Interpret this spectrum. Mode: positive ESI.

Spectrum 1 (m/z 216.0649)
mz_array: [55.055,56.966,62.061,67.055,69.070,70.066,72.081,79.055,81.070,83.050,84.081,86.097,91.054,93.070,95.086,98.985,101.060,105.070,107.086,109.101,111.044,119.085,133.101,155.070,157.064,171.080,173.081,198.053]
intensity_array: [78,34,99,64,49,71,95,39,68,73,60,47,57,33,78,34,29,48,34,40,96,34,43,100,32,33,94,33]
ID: Fragments with one fitting formula: 119.085 C9H11+, 107.086 C8H11+, 105.070 C8H9+, 101.060 C5H9O2+, 93.070 C7H9+, 91.054 C7H7+, 83.050 C5H7O+, 81.070 C6H9+, 79.055 C6H7+, 72.081 C4H10N+, 70.066 C4H8N+, 69.070 C5H9+, 67.055 C5H7+, 62.061 C2H8NO+, 55.055 C4H7+. Possible markers: 91.054 (benzyl or tropylium), 70.066 (proline immonium). No confident formula. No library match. RT 143 s.

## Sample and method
Source: Mus musculus
Acquired on: Q Exactive Plus
Health: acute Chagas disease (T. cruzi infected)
Time: 10 days of treatment
Treatment: vehicle
Intestine segment position: C
Material: large intestine tissue
Dataset: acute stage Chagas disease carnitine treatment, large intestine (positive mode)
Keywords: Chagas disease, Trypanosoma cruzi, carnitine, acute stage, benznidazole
